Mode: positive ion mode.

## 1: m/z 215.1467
**LARGE, over 15%** 215.147 [C12H23OS+ precursor] 97.065 [C6H9O+] 153.128 [C10H17O+ (loss of C2H6S)]
**SMALL, up to 15%** 83.086 [C6H11+] 95.086 [C7H11+] 135.117 [C10H15+ (loss of C2H8OS)] 107.086 [C8H11+] 109.101 [C8H13+] 93.070 [C7H9+] 83.049 [C5H7O+] 111.081 [C7H11O+] 111.117 [C8H15+] 109.065 [C7H9O+] 81.070 [C6H9+] 179.107 137.096 [C9H13O+ (loss of C3H10S)] 137.060 155.070 114.091 95.049 [C6H7O+] 151.112 [C10H15O+ (loss of C2H8S)] 197.068 79.054 [C6H7+] 123.080 155.107 151.076 119.086 123.117 197.117 127.076 153.091 139.076 115.075 169.086 85.065 198.149
ID: Ion formula probably C12H23OS+. Retention time: 4.1 min.

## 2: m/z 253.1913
**LARGE, over 15%** 253.192 [C14H25N2O2+ precursor] 165.103 [C9H13N2O+ (loss of C5H12O)] 103.039 166.087 [C9H12NO2+ (loss of C5H13N)] 221.165 [C13H21N2O+ (loss of CH4O)] 120.081 [C8H10N+] 89.060 235.110 180.102 [C10H14NO2+ (loss of C4H11N)]
**SMALL, up to 15%** 84.081 [C5H10N+] 108.045 [C6H6NO+] 87.044 [C4H7O2+] 207.113 133.086 124.076 [C7H10NO+] 123.117 [C9H15+] 208.097 236.092 131.070 209.129 [C11H17N2O2+ (loss of C3H8)] 121.086 99.044 [C5H7O2+] 148.077 109.065 [C7H9O+] 140.144 [C9H18N+] 189.091 225.124 190.087 235.145 191.119 [C11H15N2O+ (loss of C3H10O)] 175.112 [C12H15O+ (loss of C2H10N2O)] 125.060 [C7H9O2+] 105.070 [C8H9+] 235.072 162.092 133.101 [C10H13+]
ID: Ion formula probably C14H25N2O2+. This ion alone may not settle the call. Retention time: 2.4 min.

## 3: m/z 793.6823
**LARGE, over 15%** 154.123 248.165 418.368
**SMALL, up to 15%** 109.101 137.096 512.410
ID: Small ions: 154.123 C9H16NO+, 109.101 C8H13+. No formula scored well. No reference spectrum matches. Retention time: 11.8 min.

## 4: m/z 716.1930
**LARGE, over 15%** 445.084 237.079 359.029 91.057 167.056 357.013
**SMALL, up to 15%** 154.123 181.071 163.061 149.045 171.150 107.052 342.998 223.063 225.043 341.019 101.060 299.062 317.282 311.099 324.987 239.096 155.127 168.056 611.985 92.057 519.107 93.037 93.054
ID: Small ions: 171.150 C9H19N2O+, 154.123 C9H16NO+, 149.045 C5H9O5+. No formula scored well. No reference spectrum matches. Retention time: 12.9 min.

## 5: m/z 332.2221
**LARGE, over 15%** 91.054 [C7H7+] 240.269 133.065 [C9H9O+]
**SMALL, up to 15%** 151.075 [C9H11O2+] 105.070 [C8H9+] 182.154 [C11H20NO+] 119.086 [C9H11+] 150.091 [C9H12NO+] 223.064 135.080 225.043 95.086 198.149
ID: Ion formula probably C20H30NO3+. This ion alone may not settle the call. Retention time: 10.1 min.

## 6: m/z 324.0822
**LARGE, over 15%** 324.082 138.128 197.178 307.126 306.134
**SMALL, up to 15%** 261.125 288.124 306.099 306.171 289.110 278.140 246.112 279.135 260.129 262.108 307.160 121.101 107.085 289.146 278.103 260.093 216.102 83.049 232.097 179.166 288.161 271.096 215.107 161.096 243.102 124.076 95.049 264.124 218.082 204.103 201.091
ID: Small ions: 124.076 C7H10NO+, 121.101 C9H13+, 107.085 C8H11+, 95.049 C6H7O+, 83.049 C5H7O+. No formula scored well. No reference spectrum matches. Retention time: 3.6 min.

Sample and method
Source given for the study: environmental samples
MS platform: Q Exactive
Study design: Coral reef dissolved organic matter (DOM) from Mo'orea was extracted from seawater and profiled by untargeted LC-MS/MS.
Setting: coral reef, Mo'orea
Material: seawater DOM (PPL extract)
Method: Q Exactive LC-MS/MS, PPL extract
Study: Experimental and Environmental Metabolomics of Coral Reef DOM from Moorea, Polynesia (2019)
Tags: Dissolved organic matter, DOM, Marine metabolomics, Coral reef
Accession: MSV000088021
